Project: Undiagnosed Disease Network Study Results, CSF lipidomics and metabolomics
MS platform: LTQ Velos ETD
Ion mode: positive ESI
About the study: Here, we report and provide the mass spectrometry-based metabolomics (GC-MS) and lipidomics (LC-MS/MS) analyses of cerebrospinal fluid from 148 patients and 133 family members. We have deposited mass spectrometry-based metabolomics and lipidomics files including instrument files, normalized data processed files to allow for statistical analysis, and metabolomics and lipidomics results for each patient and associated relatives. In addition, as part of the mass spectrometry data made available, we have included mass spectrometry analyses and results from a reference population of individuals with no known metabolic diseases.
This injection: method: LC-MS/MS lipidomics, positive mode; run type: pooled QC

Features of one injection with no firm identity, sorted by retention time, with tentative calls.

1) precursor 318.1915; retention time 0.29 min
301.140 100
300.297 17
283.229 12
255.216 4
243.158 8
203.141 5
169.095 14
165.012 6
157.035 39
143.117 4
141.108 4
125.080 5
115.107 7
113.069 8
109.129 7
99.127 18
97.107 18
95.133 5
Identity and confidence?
The ion is C15H28NO6+. A better scan would help confirm this. Much of the strong signal is not assigned to this ion.

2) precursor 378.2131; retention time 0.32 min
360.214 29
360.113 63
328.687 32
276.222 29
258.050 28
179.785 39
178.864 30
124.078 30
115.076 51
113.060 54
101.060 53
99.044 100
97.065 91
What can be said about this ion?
Ion formula probably C17H32NO8+. The call may need more than this one scan. (p = 0.52).
Peak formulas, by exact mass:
  97.065 C6H9O+
  99.044 C5H7O2+
  101.060 C5H9O2+
  113.060 C6H9O2+
  115.076 C6H11O2+

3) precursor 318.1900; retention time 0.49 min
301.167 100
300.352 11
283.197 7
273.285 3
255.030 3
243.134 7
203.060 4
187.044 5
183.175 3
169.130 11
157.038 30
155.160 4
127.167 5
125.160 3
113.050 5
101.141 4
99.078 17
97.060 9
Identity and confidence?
The ion is C15H28NO6+. A better scan would help confirm this.

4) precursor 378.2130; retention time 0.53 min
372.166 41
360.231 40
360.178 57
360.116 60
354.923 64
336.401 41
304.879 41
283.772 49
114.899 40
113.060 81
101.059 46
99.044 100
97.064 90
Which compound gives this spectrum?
Ion formula probably C17H32NO8+. A better scan would help confirm this.

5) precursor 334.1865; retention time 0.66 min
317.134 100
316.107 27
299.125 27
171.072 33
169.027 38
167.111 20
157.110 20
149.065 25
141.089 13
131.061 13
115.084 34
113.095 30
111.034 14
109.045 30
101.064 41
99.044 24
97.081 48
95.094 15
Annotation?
Low-mass fragments fit 131.061 C8H7N2+, 99.044 C5H7O2+. No formula scored well. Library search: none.

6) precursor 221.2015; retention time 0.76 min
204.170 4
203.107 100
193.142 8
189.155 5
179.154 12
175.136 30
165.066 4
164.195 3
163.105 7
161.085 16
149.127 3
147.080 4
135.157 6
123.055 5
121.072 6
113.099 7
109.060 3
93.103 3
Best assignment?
Mass differences fit C3H6 to 179.154. No formula scored well. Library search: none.

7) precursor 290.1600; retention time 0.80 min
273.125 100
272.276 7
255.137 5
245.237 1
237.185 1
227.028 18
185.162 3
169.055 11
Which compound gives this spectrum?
The ion is C13H24NO6+. A better scan would help confirm this. Much of the strong signal is not assigned to this ion.

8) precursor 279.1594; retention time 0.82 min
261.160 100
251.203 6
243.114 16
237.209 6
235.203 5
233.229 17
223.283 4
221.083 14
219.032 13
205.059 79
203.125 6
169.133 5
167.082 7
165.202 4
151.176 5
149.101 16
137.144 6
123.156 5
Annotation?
The ion is C16H23O4+. A better scan would help confirm this. Much of the strong signal is not assigned to this ion.

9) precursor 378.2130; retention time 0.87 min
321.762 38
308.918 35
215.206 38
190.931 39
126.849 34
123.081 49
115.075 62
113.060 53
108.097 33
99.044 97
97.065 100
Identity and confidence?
Ion formula probably C17H32NO8+. A better scan would help confirm this. (p = 0.64).
Peak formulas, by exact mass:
  97.065 C6H9O+
  99.044 C5H7O2+
  113.060 C6H9O2+
  115.075 C6H11O2+
  123.081 C8H11O+

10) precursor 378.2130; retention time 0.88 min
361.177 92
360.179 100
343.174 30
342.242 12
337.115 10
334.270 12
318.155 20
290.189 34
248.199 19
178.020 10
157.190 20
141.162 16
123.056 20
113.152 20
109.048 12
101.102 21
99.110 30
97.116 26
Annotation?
Ion formula probably C17H32NO8+. A better scan would help confirm this.

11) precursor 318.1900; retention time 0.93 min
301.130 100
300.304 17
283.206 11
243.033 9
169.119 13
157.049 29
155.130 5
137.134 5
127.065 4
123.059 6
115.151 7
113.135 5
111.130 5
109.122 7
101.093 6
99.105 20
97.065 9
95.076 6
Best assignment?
The ion is C15H28NO6+. A better scan would help confirm this. Much of the strong signal is not assigned to this ion.

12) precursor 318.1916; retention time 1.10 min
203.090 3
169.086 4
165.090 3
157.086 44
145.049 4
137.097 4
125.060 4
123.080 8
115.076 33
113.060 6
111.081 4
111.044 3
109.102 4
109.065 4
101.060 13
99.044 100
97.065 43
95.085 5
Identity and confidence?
Likely formula C15H24O6 ([M+NH4]+, ion C15H28NO6+). (p = 0.88).
Ranked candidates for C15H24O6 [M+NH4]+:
  CC=COC1C(C2COC(C)(C)O2)OC2OC(C)(C)OC21 (0.11)
  other (0.89)
Peak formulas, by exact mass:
  95.085 C7H11+
  97.065 C6H9O+
  99.044 C5H7O2+
  101.060 C5H9O2+
  113.060 C6H9O2+
  115.076 C6H11O2+
  123.080 C8H11O+ (C7H17NO5 lost)
  125.060 C7H9O2+ (C8H19NO4 lost)
  137.097 C9H13O+ (C6H15NO5 lost)
  145.049 C6H9O4+ (C9H19NO2 lost)
  157.086 C8H13O3+ (C7H15NO3 lost)
  169.086 C9H13O3+ (C6H15NO3 lost)

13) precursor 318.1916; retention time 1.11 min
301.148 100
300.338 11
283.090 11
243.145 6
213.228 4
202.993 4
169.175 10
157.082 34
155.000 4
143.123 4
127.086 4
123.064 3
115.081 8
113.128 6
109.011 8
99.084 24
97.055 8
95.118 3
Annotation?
The ion is C15H28NO6+. A better scan would help confirm this. Much of the strong signal is not assigned to this ion.

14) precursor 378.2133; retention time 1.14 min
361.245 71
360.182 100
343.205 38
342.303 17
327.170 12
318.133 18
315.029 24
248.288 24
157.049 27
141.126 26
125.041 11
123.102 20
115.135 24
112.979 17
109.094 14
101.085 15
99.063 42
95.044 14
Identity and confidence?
Ion formula probably C17H32NO8+. A better scan would help confirm this. Much of the strong signal is not assigned to this ion.

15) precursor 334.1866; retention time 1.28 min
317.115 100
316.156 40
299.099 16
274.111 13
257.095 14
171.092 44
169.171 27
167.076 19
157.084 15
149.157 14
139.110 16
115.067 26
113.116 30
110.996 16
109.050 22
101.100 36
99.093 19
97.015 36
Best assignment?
Low-mass fragments fit 171.092 C11H11N2+, 109.050 C3H9O4+. No formula scored well. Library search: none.

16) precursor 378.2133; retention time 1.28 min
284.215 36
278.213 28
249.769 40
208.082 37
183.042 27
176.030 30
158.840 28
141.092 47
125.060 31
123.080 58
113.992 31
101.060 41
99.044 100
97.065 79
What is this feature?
Ion formula probably C17H32NO8+. A better scan would help confirm this. (p = 0.70).
Peak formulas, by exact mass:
  97.065 C6H9O+
  99.044 C5H7O2+
  101.060 C5H9O2+
  123.080 C8H11O+
  125.060 C7H9O2+
  141.092 C8H13O2+
  208.082 C7H14NO6+ (C10H18O2 lost)

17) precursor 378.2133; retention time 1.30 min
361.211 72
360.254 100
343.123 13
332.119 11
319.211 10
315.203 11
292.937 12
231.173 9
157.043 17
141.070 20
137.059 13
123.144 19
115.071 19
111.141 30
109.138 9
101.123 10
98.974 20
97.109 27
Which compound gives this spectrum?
Ion formula probably C17H32NO8+. A better scan would help confirm this.

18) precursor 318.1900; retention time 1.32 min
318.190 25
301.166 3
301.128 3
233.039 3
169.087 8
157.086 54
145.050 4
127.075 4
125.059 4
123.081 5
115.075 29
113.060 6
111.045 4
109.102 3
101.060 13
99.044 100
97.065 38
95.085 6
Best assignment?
Likely formula C15H24O6 ([M+NH4]+, ion C15H28NO6+). (p = 0.86).
Ranked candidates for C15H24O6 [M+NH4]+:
  CC=COC1C(C2COC(C)(C)O2)OC2OC(C)(C)OC21 (0.11)
  other (0.89)
Peak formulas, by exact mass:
  95.085 C7H11+
  97.065 C6H9O+
  99.044 C5H7O2+
  101.060 C5H9O2+
  111.045 C6H7O2+
  113.060 C6H9O2+
  115.075 C6H11O2+
  123.081 C8H11O+ (C7H17NO5 lost)
  145.050 C6H9O4+ (C9H19NO2 lost)
  157.086 C8H13O3+ (C7H15NO3 lost)
  169.087 C9H13O3+ (C6H15NO3 lost)
  318.190 precursor

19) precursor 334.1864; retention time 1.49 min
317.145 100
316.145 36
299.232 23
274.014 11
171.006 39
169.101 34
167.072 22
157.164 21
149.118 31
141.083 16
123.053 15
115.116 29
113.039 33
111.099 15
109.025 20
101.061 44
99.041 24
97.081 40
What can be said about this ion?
Low-mass fragments fit 113.039 C9H5+. No formula scored well. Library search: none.

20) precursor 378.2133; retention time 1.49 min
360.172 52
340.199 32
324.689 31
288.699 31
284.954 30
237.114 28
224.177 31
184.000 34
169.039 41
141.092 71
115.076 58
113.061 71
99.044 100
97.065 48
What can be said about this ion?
Ion formula probably C17H32NO8+. A better scan would help confirm this. (p = 0.53).
Peak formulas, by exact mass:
  97.065 C6H9O+
  99.044 C5H7O2+
  113.061 C6H9O2+
  115.076 C6H11O2+
  141.092 C8H13O2+
  184.000 C7H4O6+•

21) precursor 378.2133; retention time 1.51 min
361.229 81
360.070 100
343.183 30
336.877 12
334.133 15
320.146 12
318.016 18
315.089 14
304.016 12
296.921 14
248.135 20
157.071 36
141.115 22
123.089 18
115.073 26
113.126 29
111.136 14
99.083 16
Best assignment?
Ion formula probably C17H32NO8+. A better scan would help confirm this. Much of the strong signal is not assigned to this ion.

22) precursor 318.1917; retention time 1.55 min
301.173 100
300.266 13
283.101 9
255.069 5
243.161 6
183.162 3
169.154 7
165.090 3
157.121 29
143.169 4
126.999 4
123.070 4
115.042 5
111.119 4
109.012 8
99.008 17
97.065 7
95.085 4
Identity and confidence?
The ion is C15H28NO6+. A better scan would help confirm this. Much of the strong signal is not assigned to this ion.

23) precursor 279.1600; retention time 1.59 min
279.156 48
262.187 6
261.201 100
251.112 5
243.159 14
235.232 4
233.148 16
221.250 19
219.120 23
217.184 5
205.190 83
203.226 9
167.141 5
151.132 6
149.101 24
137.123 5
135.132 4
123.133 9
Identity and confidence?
Ion formula probably C16H23O4+. A better scan would help confirm this. Much of the strong signal is not assigned to this ion.

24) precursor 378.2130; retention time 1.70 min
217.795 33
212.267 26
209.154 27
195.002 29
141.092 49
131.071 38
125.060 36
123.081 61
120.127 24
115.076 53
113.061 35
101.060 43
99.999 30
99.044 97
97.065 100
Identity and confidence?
Ion formula probably C18H28N5O4+. A better scan would help confirm this. (p = 0.58).
Peak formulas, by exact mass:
  97.065 C6H9O+
  99.044 C5H7O2+
  101.060 C5H9O2+
  113.061 C6H9O2+
  115.076 C6H11O2+
  123.081 C8H11O+
  125.060 C7H9O2+
  131.071 C6H11O3+
  141.092 C8H13O2+
  209.154 C13H21O2+ (C5H7N5O2 lost)

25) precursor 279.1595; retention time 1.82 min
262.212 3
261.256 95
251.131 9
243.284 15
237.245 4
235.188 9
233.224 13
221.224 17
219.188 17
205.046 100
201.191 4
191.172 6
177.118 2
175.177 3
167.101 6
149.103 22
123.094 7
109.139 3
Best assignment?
The ion is C16H23O4+. A better scan would help confirm this. Much of the strong signal is not assigned to this ion.
